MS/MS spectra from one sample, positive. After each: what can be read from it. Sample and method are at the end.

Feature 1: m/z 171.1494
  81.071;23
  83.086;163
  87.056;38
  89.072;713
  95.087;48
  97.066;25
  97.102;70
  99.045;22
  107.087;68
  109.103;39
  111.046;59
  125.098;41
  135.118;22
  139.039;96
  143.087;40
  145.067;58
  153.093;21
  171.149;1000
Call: Ion C9H19N2O+, likely [M+H]+ of C9H18N2O; structure open. (p = 0.89). tR 3 s.
Ranked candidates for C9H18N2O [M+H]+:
3-Cyclohexyl-1,1-dimethylurea, CN(C)C(=O)NC1CCCCC1 0.25
1-Cyclohexyl-3-ethylurea, CCNC(=O)NC1CCCCC1 0.05
not listed 0.70
Assigned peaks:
83.086: C6H11+ (loss of C3H8N2O)
87.056: C3H7N2O+ (loss of C6H12)
89.072: C3H9N2O+ (loss of C6H10)
97.102: C7H13+ (loss of C2H6N2O)
171.149: C9H19N2O+ precursor

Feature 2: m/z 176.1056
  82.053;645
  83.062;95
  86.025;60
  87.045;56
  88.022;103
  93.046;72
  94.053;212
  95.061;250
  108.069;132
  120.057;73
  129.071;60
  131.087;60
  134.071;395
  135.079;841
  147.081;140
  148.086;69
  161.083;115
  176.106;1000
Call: Small ions: 161.083 C8H9N4+, 134.071 C7H8N3+. No formula scored well. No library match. tR 3 s.

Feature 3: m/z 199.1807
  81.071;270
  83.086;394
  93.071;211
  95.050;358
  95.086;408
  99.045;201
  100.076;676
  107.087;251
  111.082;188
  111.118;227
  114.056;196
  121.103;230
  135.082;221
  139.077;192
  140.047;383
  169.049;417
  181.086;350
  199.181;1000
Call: Best ion formula, uncertain: C11H23N2O+. This ion alone may not settle the call. tR 4 s.

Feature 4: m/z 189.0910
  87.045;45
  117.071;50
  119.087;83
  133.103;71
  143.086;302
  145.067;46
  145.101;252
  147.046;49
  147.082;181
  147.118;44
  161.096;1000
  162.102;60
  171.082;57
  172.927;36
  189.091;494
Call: Best ion formula, uncertain: C12H13O2+. The call may need more than this one scan. (p = 0.84). tR 4 s.
Assigned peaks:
87.045: C4H7O2+
117.071: C9H9+ (loss of C3H4O2)
119.087: C9H11+ (loss of C3H2O2)
143.086: C11H11+ (loss of CH2O2)
145.101: C11H13+ (loss of CO2)
161.096: C11H13O+ (loss of CO)
189.091: C12H13O2+ precursor

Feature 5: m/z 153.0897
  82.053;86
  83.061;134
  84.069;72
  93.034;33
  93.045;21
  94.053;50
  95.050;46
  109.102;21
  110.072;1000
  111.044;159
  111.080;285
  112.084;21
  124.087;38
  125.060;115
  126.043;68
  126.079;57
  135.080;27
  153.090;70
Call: Ion C9H13O2+, likely [M+H]+ of C9H12O2; structure open. tR 4 s.

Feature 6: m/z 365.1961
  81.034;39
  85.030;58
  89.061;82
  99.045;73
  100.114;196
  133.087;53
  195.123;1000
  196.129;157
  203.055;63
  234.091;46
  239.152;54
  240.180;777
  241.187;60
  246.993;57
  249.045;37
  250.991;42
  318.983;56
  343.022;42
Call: Best ion formula, uncertain: C20H29O6+. The call may need more than this one scan. tR 31 s.

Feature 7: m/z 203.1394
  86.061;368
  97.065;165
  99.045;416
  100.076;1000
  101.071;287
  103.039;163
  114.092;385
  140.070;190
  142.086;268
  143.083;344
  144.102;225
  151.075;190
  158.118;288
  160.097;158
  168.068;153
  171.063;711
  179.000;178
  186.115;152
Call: Best ion formula, uncertain: C9H19N2O3+. (p = 0.82). tR 32 s.
Assigned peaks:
86.061: C4H8NO+
97.065: C6H9O+
99.045: C5H7O2+
100.076: C5H10NO+
101.071: C4H9N2O+
103.039: C4H7O3+
114.092: C6H12NO+ (loss of C3H7NO2)
140.070: C7H10NO2+ (loss of C2H9NO)
142.086: C7H12NO2+ (loss of C2H7NO)
144.102: C7H14NO2+ (loss of C2H5NO)
158.118: C8H16NO2+ (loss of CH3NO)
160.097: C7H14NO3+ (loss of C2H5N)

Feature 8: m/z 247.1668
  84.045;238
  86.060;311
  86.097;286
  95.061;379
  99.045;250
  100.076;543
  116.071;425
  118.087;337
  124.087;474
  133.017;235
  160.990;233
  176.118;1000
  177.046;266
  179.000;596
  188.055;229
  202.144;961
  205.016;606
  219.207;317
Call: Small ions: 124.087 C6H10N3+, 118.087 C5H12NO2+, 116.071 C5H10NO2+, 100.076 C5H10NO+, 86.097 C5H12N+, 86.060 C4H8NO+, 84.045 C4H6NO+. No formula scored well. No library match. tR 32 s.

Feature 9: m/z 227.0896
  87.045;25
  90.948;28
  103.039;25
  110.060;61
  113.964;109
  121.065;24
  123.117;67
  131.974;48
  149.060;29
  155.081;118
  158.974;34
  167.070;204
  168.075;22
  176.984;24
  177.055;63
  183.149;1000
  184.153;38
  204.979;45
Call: Small ions: 123.117 C9H15+, 110.060 C6H8NO+. No formula scored well. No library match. tR 32 s.

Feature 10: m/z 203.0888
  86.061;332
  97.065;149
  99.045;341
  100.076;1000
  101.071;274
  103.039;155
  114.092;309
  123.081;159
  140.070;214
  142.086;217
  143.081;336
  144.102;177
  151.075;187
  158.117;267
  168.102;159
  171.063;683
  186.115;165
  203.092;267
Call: Best ion formula, uncertain: C7H16NaO5+. The call may need more than this one scan. Some main peaks are unassigned, so the spectrum may be mixed. tR 32 s.

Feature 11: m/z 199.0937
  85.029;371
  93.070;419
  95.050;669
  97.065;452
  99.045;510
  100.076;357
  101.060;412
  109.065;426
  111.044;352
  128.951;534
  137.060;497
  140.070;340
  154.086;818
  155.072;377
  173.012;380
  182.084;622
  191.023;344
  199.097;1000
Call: The ion is C10H15O4+. tR 32 s.

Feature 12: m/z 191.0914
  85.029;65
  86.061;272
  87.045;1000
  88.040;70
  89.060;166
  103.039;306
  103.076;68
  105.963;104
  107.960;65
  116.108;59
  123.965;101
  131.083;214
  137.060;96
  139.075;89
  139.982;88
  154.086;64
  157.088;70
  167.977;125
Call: Ion C8H15O5+, likely [M+H]+ of C8H14O5; structure open. (p = 0.78). tR 33 s.
Assigned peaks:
85.029: C4H5O2+
87.045: C4H7O2+
89.060: C4H9O2+
103.039: C4H7O3+ (loss of C4H8O2)
103.076: C5H11O2+ (loss of C3H4O3)
137.060: C8H9O2+ (loss of 3 H2O)

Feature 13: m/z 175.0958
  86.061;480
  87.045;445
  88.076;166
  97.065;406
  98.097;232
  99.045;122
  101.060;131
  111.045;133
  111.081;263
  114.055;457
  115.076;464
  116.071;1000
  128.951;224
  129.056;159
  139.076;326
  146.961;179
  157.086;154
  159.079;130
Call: Ion C8H15O4+, likely [M+H]+ of C8H14O4; structure open. Some main peaks are unassigned, so the spectrum may be mixed. tR 33 s.

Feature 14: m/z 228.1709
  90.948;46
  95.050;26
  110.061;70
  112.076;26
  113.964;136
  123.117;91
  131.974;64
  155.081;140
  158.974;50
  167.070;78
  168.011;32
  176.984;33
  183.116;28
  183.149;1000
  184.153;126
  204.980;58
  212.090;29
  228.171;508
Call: Best ion formula, uncertain: C11H22N3O2+. This ion alone may not settle the call. (p = 0.58). tR 33 s.
Assigned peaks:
110.061: C6H8NO+
123.117: C9H15+
155.081: C7H11N2O2+ (loss of C4H11N)
183.149: C10H19N2O+ (loss of CH3NO)
228.171: C11H22N3O2+ precursor

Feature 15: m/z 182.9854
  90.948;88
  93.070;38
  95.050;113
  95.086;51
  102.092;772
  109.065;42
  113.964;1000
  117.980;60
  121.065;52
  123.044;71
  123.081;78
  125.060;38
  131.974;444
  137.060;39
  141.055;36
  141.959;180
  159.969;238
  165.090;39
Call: Likely iron adduct ion: FeC5H7N2O2+. (p = 0.70). tR 33 s.

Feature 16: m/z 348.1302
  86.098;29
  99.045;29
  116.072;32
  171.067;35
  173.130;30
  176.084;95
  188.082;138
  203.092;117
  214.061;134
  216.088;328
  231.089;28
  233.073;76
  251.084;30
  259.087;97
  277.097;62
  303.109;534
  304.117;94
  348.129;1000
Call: Likely Kinetin Riboside, OCC1OC(n2cnc3c(NCc4ccco4)ncnc32)C(O)C1O or a close isomer (C15H17N5O5, [M+H]+). (p = 0.90). tR 34 s.
Ranked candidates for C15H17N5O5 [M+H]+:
Kinetin Riboside, OCC1OC(n2cnc3c(NCc4ccco4)ncnc32)C(O)C1O 0.47
CC#Cc1nc(N)c2c(C(N)=O)cn(C3OC(CO)C(O)C3O)c2n1 0.06
not listed 0.47
Assigned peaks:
171.067: C9H7N4+
176.084: C11H12O2+•
188.082: C10H10N3O+
214.061: C11H8N3O2+
216.088: C10H10N5O+
259.087: C15H9N5+•
277.097: C15H11N5O+•
303.109: C14H15N4O4+ (loss of CH3NO)
304.117: C14H16N4O4+•
348.129: C15H18N5O5+ precursor

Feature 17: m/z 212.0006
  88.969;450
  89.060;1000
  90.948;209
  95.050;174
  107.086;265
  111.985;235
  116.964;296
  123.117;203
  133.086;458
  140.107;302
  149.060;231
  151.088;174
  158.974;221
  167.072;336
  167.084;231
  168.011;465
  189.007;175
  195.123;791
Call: Likely iron adduct ion: FeC7H10NO3+. A better scan would help confirm this. (p = 0.91). tR 35 s.

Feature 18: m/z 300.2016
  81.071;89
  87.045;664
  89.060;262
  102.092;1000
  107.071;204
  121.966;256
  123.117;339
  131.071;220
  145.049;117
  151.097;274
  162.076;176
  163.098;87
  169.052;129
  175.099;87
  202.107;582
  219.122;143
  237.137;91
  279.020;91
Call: The ion is C12H30NO7+. Likely class: Organooxygen compounds. A better scan would help confirm this. (p = 0.95). tR 35 s.
Assigned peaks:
87.045: C4H7O2+
89.060: C4H9O2+
107.071: C4H11O3+
123.117: C9H15+
131.071: C6H11O3+
145.049: C6H9O4+
151.097: C6H15O4+
162.076: C6H12NO4+
202.107: C9H16NO4+ (loss of C3H14O3)
219.122: C10H19O5+ (loss of C2H11NO2)

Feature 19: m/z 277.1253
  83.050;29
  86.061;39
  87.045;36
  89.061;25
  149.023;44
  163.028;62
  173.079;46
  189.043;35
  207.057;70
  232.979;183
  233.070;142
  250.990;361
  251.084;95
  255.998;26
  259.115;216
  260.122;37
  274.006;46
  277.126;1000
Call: Likely calcium adduct ion: CaC10H25N2O2S+. (p = 0.53). tR 35 s.

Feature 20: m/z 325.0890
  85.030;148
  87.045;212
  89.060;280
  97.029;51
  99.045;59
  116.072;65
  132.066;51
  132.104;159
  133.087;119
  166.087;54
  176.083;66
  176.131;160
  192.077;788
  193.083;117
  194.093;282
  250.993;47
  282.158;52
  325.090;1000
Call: Best ion formula, uncertain: C13H18NaO8+. A better scan would help confirm this. tR 35 s.

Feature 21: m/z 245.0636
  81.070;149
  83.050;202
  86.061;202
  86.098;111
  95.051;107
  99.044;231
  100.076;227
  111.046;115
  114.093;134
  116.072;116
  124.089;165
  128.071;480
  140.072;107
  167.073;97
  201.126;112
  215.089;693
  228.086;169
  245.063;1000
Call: Small ions: 99.044 C5H7O2+, 86.061 C4H8NO+, 83.050 C5H7O+, 81.070 C6H9+. No formula scored well. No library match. tR 36 s.

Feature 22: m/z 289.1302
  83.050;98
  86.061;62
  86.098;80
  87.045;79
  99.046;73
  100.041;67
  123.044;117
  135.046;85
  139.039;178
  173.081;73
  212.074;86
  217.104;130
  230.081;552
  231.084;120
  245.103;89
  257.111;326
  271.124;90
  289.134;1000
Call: Small ions: 139.039 C7H7O3+, 123.044 C7H7O2+, 83.050 C5H7O+. No formula scored well. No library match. tR 36 s.

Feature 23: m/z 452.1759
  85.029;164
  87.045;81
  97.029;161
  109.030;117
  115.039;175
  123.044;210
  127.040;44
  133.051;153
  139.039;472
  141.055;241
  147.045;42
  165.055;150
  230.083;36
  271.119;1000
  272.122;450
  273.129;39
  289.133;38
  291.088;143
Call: Ion C18H30NO12+, likely [M+NH4]+ of C18H26O12; structure open. A better scan would help confirm this. (p = 0.80). tR 36 s.
Assigned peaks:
85.029: C4H5O2+
87.045: C4H7O2+
97.029: C5H5O2+
115.039: C5H7O3+
123.044: C7H7O2+
127.040: C6H7O3+
139.039: C7H7O3+
141.055: C7H9O3+
147.045: C9H7O2+
165.055: C9H9O3+
271.119: C13H19O6+
291.088: C15H15O6+

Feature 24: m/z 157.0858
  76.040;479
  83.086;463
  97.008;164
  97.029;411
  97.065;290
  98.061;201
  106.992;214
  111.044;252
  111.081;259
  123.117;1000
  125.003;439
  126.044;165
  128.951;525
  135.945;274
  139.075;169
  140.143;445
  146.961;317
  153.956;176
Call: Ion C8H13O3+, likely [M+H]+ of C8H12O3; structure open. Some main peaks are unassigned, so the spectrum may be mixed. tR 37 s.

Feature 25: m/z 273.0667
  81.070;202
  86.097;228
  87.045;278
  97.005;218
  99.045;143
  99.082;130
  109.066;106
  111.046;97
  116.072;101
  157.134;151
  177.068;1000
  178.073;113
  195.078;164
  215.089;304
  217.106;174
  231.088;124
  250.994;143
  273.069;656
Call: Small ions: 86.097 C5H12N+, 81.070 C6H9+. No formula scored well. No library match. tR 37 s.

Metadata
Listed for the study as a whole: Homo sapiens, environmental samples
Acquired on: Orbitrap (Q-Exactive)
Study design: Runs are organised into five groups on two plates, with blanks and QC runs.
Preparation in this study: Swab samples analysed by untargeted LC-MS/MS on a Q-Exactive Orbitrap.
Sample: material: swab
